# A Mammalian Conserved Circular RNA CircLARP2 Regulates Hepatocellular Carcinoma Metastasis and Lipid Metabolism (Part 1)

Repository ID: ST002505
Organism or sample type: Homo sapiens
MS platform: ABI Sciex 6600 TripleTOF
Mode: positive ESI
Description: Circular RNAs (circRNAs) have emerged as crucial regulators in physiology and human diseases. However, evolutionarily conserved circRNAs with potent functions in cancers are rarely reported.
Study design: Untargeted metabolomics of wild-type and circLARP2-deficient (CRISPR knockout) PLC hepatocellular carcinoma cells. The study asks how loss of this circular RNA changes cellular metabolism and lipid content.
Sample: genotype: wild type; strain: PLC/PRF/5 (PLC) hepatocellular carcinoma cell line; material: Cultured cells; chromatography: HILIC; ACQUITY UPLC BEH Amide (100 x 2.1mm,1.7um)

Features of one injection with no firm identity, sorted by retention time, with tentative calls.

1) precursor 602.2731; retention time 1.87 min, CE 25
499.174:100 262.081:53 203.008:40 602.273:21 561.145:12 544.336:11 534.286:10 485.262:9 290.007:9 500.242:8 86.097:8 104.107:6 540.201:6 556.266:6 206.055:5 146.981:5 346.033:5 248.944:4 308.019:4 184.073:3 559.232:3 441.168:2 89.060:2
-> Fragments with one fitting formula: 104.107 C5H14NO+, 86.097 C5H12N+.

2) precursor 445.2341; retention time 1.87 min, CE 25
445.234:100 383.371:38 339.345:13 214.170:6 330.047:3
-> The ion is C24H38KO5+. Another ion of the same compound would help confirm this.

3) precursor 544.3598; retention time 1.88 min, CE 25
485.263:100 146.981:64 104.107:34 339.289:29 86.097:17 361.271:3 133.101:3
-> Fragments with one fitting formula: 104.107 C5H14NO+, 86.097 C5H12N+. The spectrum may be mixed.

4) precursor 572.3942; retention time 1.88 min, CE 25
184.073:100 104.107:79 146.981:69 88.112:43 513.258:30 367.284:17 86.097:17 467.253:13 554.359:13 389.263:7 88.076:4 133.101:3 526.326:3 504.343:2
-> Fragments with one fitting formula: 104.107 C5H14NO+, 88.112 C5H14N+, 86.097 C5H12N+. The spectrum may be mixed.

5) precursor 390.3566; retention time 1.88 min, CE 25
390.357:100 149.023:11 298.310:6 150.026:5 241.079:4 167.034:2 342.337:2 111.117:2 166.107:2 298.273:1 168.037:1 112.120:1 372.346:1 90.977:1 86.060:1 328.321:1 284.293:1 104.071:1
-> Tentative composition C22H48NO4+. Another ion of the same compound would help confirm this.

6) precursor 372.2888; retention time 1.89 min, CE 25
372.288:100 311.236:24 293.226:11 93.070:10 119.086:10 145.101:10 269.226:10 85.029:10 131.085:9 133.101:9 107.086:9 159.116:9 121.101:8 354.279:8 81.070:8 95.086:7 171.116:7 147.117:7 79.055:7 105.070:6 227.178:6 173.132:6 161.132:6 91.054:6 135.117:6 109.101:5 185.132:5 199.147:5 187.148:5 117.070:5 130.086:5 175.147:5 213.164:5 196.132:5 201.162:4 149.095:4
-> Mass differences fit H2O to 354.279. Fragments with one fitting formula: 173.132 C13H17+, 161.132 C12H17+, 147.117 C11H15+, 135.117 C10H15+, 133.101 C10H13+, 131.085 C10H11+, 130.086 C6H12NO2+, 121.101 C9H13+, 119.086 C9H11+, 117.070 C9H9+, 109.101 C8H13+, 107.086 C8H11+, 105.070 C8H9+, 95.086 C7H11+, 93.070 C7H9+, 91.054 C7H7+, 85.029 C4H5O2+, 81.070 C6H9+, 79.055 C6H7+.

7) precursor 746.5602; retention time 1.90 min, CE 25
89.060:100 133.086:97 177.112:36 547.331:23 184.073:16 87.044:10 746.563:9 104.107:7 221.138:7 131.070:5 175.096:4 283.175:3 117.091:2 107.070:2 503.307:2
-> Tentative composition C37H80NO13+. Likely class: Organooxygen compounds.
Chance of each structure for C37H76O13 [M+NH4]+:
CCCCCCCCCCCCCOCCOCCOCCOCCOCCOCCOCCOCCOCCOCCOCCOCCO, p=16%
CCCCCCCCCCCC(C)OCCOCCOCCOCCOCCOCCOCCOCCOCCOCCOCCOCCO (in silico), p=6%
not listed, p=78%
Peak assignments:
87.044 C4H7O2+
89.060 C4H9O2+
131.070 C6H11O3+
133.086 C6H13O3+
177.112 C8H17O4+
184.073 C9H12O4+•
221.138 C10H21O5+
547.331 C24H51O13+
746.563 C37H80NO13+ precursor

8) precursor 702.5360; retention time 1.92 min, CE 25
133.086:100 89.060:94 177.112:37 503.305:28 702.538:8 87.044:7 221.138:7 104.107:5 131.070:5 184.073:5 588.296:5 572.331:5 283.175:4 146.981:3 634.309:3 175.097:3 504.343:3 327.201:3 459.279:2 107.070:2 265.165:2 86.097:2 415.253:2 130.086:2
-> C35H76NO12+; most likely C35H72O12 as [M+NH4]+. No structure assigned. Likely class: Organooxygen compounds.
Chance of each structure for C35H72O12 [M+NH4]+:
CCCCCCCCCCCCCOCCOCCOCCOCCOCCOCCOCCOCCOCCOCCOCCO, p=46%
CC(C)CCCCCCCCCCOCCOCCOCCOCCOCCOCCOCCOCCOCCOCCOCCO, p=4%
not listed, p=50%
Peak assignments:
87.044 C4H7O2+
89.060 C4H9O2+
131.070 C6H11O3+
133.086 C6H13O3+
177.112 C8H17O4+
221.138 C10H21O5+
503.305 C22H47O12+
702.538 C35H76NO12+ precursor
